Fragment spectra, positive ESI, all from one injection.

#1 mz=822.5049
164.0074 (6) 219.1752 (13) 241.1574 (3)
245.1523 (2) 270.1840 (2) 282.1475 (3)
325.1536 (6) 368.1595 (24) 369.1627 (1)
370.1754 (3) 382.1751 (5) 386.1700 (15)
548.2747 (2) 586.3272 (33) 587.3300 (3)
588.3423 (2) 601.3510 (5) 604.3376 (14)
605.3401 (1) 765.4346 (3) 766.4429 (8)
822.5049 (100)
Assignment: Likely formula C48H69N3O7 ([M+Na]+, ion C48H69N3NaO7+). Retention time: 13.5 min.
Ranked candidates for C48H69N3O7 [M+Na]+: CC(C)(C)c1cc(Cn2c(=O)n(Cc3cc(C(C)(C)C)c(O)c(C(C)(C)C)c3)c(=O)n(Cc3cc(C(C)(C)C)c(O)c(C(C)(C)CO)c3)c2=O)cc(C(C)(C)C)c1O (in silico) 7%; CC(C)(C)c1cc(Cn2c(=O)n(Cc3cc(C(C)(C)C)c(O)c(C(C)(C)C)c3)c(=O)n(C(O)c3cc(C(C)(C)C)c(O)c(C(C)(C)C)c3)c2=O)cc(C(C)(C)C)c1O (in silico) 4%; CC(C)(C)c1cc(Cn2c(=O)n(Cc3cc(C(C)(C)C)c(O)c(C(C)(C)C)c3)c(=O)n(Cc3cc(C(C)(C)C)c(O)c(C(C)(C)C)c3O)c2=O)cc(C(C)(C)C)c1O (in silico) 4%; none of these 85%
Peak assignments: 164.0074: C4H3N3NaO3+; 219.1752: C15H23O+; 241.1574: C15H22NaO+; 245.1523: C14H22NaO2+; 270.1840: C16H25NNaO+; 282.1475: C16H21NNaO2+; 325.1536: C17H22N2NaO3+; 368.1595: C18H23N3NaO4+; 370.1754: C18H25N3NaO4+; 382.1751: C19H25N3NaO4+; 386.1700: C18H25N3NaO5+; 588.3423: C33H47N3NaO5+; 601.3510: C36H50NaO6+; 766.4429: C44H61N3NaO7+; 822.5049: precursor

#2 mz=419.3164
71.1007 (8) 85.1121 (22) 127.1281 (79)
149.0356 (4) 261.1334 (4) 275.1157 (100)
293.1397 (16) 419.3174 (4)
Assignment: Composition C26H43O4+; not identified further. A better scan would help confirm this. Some main peaks are unassigned, so the spectrum may be mixed. Retention time: 13.2 min.

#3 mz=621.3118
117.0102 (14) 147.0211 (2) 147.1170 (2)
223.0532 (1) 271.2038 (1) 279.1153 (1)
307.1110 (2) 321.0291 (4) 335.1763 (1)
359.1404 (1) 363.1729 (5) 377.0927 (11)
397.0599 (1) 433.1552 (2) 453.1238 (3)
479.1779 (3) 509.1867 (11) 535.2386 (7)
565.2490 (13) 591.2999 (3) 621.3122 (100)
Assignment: Likely formula C33H50O7P2 ([M+H]+, ion C33H51O7P2+). A better scan would help confirm this. Retention time: 13.0 min.
Ranked candidates for C33H50O7P2 [M+H]+: CC(C)(C)c1ccc(OP2OCC3(CO2)COP(=O)(Oc2ccc(C(C)(C)C)cc2C(C)(C)C)OC3)c(C(C)(C)C)c1 26%; CC(C)(C)c1ccc(OP2(=O)OCC3(CO2)COP(=O)(c2ccc(C(C)(C)C)cc2C(C)(C)C)OC3)c(C(C)(C)C)c1 (in silico) 3%; none of these 71%
Peak assignments: 147.0211: C5H8O3P+; 147.1170: C11H15+; 223.0532: C11H12O3P+; 279.1153: C15H20O3P+; 307.1110: C16H20O4P+; 321.0291: C11H15O7P2+; 363.1729: C20H28O4P+; 377.0927: C15H23O7P2+; 397.0599: C17H19O7P2+; 433.1552: C19H31O7P2+; 453.1238: C21H27O7P2+; 509.1867: C25H35O7P2+; 535.2386: C28H41O6P2+; 565.2490: C29H43O7P2+; 591.2999: C32H49O6P2+; 621.3122: precursor

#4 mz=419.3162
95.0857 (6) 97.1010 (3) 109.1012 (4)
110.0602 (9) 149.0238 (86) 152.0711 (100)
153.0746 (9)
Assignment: Tentative composition C26H43O4+. Retention time: 13.8 min.

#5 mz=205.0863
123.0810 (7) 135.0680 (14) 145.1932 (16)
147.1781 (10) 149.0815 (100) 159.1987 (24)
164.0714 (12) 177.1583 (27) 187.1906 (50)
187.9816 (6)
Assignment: Composition C12H13O3+; not identified further. A better scan would help confirm this. Some main peaks are unassigned, so the spectrum may be mixed. Retention time: 13.3 min.

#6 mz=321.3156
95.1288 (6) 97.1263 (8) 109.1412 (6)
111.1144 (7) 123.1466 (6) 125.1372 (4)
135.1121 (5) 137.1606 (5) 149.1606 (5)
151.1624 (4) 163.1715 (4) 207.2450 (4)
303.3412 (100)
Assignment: Tentative composition C22H41O+. Another ion of the same compound would help confirm this. Some main peaks are unassigned, so the spectrum may be mixed. Retention time: 13.7 min.

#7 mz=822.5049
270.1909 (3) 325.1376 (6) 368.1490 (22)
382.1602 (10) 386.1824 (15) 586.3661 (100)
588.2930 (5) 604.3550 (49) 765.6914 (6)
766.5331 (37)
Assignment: Likely formula C48H69N3O7 ([M+Na]+, ion C48H69N3NaO7+). A better scan would help confirm this. Retention time: 13.5 min.
Ranked candidates for C48H69N3O7 [M+Na]+: CC(C)(C)c1cc(Cn2c(=O)n(Cc3cc(C(C)(C)C)c(O)c(C(C)(C)C)c3)c(=O)n(Cc3cc(C(C)(C)C)c(O)c(C(C)(C)CO)c3)c2=O)cc(C(C)(C)C)c1O (in silico) 5%; CC(C)(C)c1cc(Cn2c(=O)n(Cc3cc(C(C)(C)C)c(O)c(C(C)(C)C)c3)c(=O)n(C(O)c3cc(C(C)(C)C)c(O)c(C(C)(C)C)c3)c2=O)cc(C(C)(C)C)c1O (in silico) 3%; CC(C)(C)c1cc(Cn2c(=O)n(Cc3cc(C(C)(C)C)c(O)c(C(C)(C)C)c3)c(=O)n(Cc3cc(C(C)(C)C)c(O)c(C(C)(C)C)c3O)c2=O)cc(C(C)(C)C)c1O (in silico) 3%; none of these 89%
Peak assignments: 325.1376: C13H22N2NaO6+; 386.1824: C19H27N2NaO5+•; 588.2930: C33H43NNaO7+; 604.3550: C39H49NaO4+•

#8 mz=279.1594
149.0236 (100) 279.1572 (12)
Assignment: Likely formula C16H22O4 ([M+H]+, ion C16H23O4+). Likely class: Benzene and substituted derivatives. A better scan would help confirm this. Retention time: 13.9 min.
Ranked candidates for C16H22O4 [M+H]+: Dibutyl phthalate, CCCCOC(=O)c1ccccc1C(=O)OCCCC 47%; Octyl hydrogen phthalate, CCCCCCCCOC(=O)c1ccccc1C(=O)O 4%; Diisobutyl phthalate, CC(C)COC(=O)c1ccccc1C(=O)OCC(C)C 4%; none of these 45%
Peak assignments: 149.0236: C8H5O3+; 279.1572: precursor

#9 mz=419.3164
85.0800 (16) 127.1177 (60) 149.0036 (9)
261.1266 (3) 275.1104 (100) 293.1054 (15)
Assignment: Composition C26H43O4+; not identified further. A better scan would help confirm this. Some main peaks are unassigned, so the spectrum may be mixed. Retention time: 13.6 min.

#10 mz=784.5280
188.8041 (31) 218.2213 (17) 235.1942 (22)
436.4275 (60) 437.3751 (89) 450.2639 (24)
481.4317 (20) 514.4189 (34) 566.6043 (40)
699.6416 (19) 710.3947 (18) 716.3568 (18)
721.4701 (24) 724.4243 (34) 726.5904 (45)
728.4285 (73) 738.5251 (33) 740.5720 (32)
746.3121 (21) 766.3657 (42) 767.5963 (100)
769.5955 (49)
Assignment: Tentative composition C48H70N3O6+. Another ion of the same compound would help confirm this. Some main peaks are unassigned, so the spectrum may be mixed. Retention time: 14.2 min.

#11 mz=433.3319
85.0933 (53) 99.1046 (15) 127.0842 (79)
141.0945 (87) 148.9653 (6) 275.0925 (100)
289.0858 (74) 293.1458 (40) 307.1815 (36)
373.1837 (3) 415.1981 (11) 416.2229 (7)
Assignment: Tentative composition C27H45O4+. A better scan would help confirm this. Some main peaks are unassigned, so the spectrum may be mixed. Retention time: 14.0 min.

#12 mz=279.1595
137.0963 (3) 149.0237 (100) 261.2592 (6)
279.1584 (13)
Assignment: Tentatively Dibutyl phthalate, CCCCOC(=O)c1ccccc1C(=O)OCCCC or a related isomer (C16H22O4, [M+H]+). Likely class: Benzene and substituted derivatives. Retention time: 13.7 min.
Ranked candidates for C16H22O4 [M+H]+: Dibutyl phthalate, CCCCOC(=O)c1ccccc1C(=O)OCCCC 51%; Diisobutyl phthalate, CC(C)COC(=O)c1ccccc1C(=O)OCC(C)C 7%; MEHP, CCCCC(CC)COC(=O)c1ccccc1C(=O)O 5%; none of these 37%
Peak assignments: 149.0237: C8H5O3+; 279.1584: precursor

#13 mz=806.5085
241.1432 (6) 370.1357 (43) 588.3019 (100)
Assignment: Tentative composition C48H69N3NaO6+. A better scan would help confirm this. Retention time: 14.1 min.

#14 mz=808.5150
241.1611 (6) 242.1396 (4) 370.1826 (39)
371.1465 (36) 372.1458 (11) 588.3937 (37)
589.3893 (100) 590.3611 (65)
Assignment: Tentative composition C48H69N3NaO6+. What was isolated is the M+2 isotope of that ion. Retention time: 14.2 min.

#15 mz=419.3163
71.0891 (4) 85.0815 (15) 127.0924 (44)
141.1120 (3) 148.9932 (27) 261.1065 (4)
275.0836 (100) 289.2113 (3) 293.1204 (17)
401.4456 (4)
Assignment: Tentative composition C26H43O4+. A better scan would help confirm this. Some main peaks are unassigned, so the spectrum may be mixed. Retention time: 14.0 min.

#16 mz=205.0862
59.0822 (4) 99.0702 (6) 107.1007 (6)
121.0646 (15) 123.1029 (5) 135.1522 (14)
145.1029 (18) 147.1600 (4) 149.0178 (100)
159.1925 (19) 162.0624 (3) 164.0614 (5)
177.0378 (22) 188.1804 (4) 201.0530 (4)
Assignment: Tentative composition C12H13O3+. Some main peaks are unassigned, so the spectrum may be mixed. Retention time: 14.0 min.

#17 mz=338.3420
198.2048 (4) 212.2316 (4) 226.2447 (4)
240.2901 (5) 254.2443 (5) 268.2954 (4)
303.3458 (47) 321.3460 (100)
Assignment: Composition C22H44NO+; not identified further. A better scan would help confirm this. Some main peaks are unassigned, so the spectrum may be mixed. Retention time: 13.9 min.

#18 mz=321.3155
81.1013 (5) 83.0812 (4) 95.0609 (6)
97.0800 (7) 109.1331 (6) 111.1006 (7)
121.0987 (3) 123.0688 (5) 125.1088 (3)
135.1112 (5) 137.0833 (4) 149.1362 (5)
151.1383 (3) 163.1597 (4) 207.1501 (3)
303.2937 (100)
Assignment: Composition C22H41O+; not identified further. A better scan would help confirm this. Some main peaks are unassigned, so the spectrum may be mixed. Retention time: 13.9 min.

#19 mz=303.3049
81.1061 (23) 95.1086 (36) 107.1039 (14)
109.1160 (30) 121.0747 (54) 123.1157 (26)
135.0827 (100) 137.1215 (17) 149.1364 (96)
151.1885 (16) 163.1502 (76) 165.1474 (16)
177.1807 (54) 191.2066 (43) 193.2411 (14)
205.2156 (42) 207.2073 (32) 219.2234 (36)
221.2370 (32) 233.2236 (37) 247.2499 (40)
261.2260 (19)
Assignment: Composition C22H39+; not identified further. A better scan would help confirm this. Some main peaks are unassigned, so the spectrum may be mixed. Retention time: 13.7 min.

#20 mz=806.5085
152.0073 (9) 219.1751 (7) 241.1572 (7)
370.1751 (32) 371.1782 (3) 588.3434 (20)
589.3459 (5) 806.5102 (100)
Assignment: Tentatively CC(C)Cc1cc(Cn2c(=O)n(Cc3cc(CC(C)C)c(O)c(C(C)(C)C)c3)c(=O)n(Cc3cc(CC(C)C)c(O)c(C(C)(C)C)c3)c2=O)cc(C(C)(C)C)c1O or a related isomer (C48H69N3O6, [M+Na]+). Likely class: Benzene and substituted derivatives. Retention time: 14.1 min.
Ranked candidates for C48H69N3O6 [M+Na]+: Irganox 3114, CC(C)(C)c1cc(Cn2c(=O)n(Cc3cc(C(C)(C)C)c(O)c(C(C)(C)C)c3)c(=O)n(Cc3cc(C(C)(C)C)c(O)c(C(C)(C)C)c3)c2=O)cc(C(C)(C)C)c1O 30%; CC(C)Cc1cc(Cn2c(=O)n(Cc3cc(CC(C)C)c(O)c(C(C)(C)C)c3)c(=O)n(Cc3cc(CC(C)C)c(O)c(C(C)(C)C)c3)c2=O)cc(C(C)(C)C)c1O 3%; none of these 67%
Peak assignments: 152.0073: C3H3N3NaO3+; 219.1751: C15H23O+; 241.1572: C15H22NaO+; 370.1751: C18H25N3NaO4+; 806.5102: precursor

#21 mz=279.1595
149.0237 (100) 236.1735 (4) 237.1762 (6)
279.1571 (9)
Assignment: Tentatively Dibutyl phthalate, CCCCOC(=O)c1ccccc1C(=O)OCCCC or a related isomer (C16H22O4, [M+H]+). Likely class: Benzene and substituted derivatives. Retention time: 13.5 min.
Ranked candidates for C16H22O4 [M+H]+: Dibutyl phthalate, CCCCOC(=O)c1ccccc1C(=O)OCCCC 51%; Diisobutyl phthalate, CC(C)COC(=O)c1ccccc1C(=O)OCC(C)C 7%; MEHP, CCCCC(CC)COC(=O)c1ccccc1C(=O)O 5%; none of these 37%
Peak assignments: 149.0237: C8H5O3+; 279.1571: precursor

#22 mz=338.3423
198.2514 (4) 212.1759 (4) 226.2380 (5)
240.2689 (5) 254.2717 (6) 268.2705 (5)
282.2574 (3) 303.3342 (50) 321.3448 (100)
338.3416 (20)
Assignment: Tentative composition C22H44NO+. A better scan would help confirm this. Some main peaks are unassigned, so the spectrum may be mixed. Retention time: 14.1 min.

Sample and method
MS platform: LTQ Velos ETD
Preparation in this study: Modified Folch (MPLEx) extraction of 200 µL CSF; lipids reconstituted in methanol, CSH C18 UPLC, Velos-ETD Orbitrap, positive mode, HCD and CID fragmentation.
Run type: pooled QC
Method: lipidomics LC-MS/MS positive mode
Dataset: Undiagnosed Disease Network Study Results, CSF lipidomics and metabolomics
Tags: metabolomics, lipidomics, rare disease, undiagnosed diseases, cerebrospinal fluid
